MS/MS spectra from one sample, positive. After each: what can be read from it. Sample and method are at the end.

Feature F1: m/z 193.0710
68.9975,0.10 C3HO2+; 69.0340,0.07 C4H5O+; 73.0286,0.05 C3H5O2+; 81.0337,0.06 C5H5O+; 84.9600,0.07; 85.0287,0.04; 97.0288,0.06 C5H5O2+ (C2H8O4 lost); 100.9911,0.09; 107.9600,0.04; 111.0080,0.11 C5H3O3+ (C2H10O3 lost); 111.0443,0.09 C6H7O2+ (CH6O4 lost); 115.0391,0.08 C5H7O3+ (C2H6O3 lost); 128.9864,0.03; 129.0183,1.00 C5H5O4+ (C2H8O2 lost); 139.0028,0.39; 139.0393,0.07 C7H7O3+ (3 H2O lost); 146.9971,0.08; 147.0292,0.04 C5H7O5+ (C2H6O lost); 157.0136,0.24; 161.0601,0.05; 165.0070,0.13; 174.9915,0.05.
Result: C7H13O6+; most likely C7H12O6 as [M+H]+. No structure assigned. Elutes at 0.3 min.

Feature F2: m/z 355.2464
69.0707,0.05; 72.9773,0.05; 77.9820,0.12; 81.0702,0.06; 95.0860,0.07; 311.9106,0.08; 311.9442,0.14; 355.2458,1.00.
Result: The ion is C18H36NaO5+. This ion alone may not settle the call. Elutes at 5.7 min.

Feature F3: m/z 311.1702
73.0286,0.05 C3H5O2+; 74.9031,0.04; 87.0442,0.11 C4H7O2+; 89.0598,1.00 C4H9O2+; 99.0435,0.04; 107.0854,0.04; 117.0545,0.30 C5H9O3+; 123.0807,0.04 C8H11O+; 131.0707,0.05 C6H11O3+; 133.0860,0.97 C6H13O3+; 139.0508,0.06; 149.0962,0.04 C10H13O+; 163.0758,0.03; 175.0963,0.04 C8H15O4+; 177.1130,0.08 C8H17O4+; 211.0754,0.13; 237.0909,0.04.
Result: Tentatively O=COCCOCCOCCOCCOCCOCCO (C13H26O8, [M+H]+). Elutes at 2.2 min.
Structure candidates for C13H26O8 [M+H]+, most likely first: O=COCCOCCOCCOCCOCCOCCO (0.65); other (0.35)

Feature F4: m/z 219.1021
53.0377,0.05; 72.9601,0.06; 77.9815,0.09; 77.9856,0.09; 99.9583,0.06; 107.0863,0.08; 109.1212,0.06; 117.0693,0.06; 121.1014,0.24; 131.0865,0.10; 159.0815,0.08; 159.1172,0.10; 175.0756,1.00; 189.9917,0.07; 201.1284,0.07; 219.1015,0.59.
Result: Fragments with one fitting formula: 159.1172 C12H15+, 121.1014 C9H13+. Ranked ion formulas (unconfirmed): C13H15O3+ (score 0.42, explains 36%). Elutes at 4.4 min.

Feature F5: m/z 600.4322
57.0705,0.07 C4H9+; 71.0859,0.04 C5H11+; 87.0442,0.04 C4H7O2+; 89.0598,0.34 C4H9O2+; 101.0598,0.03; 133.0859,0.22 C6H13O3+; 177.1125,0.05 C8H17O4+; 227.2007,1.00 C14H27O2+; 311.9162,0.04.
Result: C29H62NO11+; most likely C29H58O11 as [M+NH4]+. No structure assigned. This scan alone may not settle the call. Elutes at 5.3 min.

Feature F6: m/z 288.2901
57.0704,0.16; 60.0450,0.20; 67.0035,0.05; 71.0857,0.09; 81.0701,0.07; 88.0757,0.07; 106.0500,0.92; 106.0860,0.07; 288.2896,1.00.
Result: The ion is C17H38NO2+. Elutes at 4.7 min.

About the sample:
Source: Homo sapiens
Acquired on: Q Exactive
Material: skin swab
Dataset: Pharm vs Control Skin study
MassIVE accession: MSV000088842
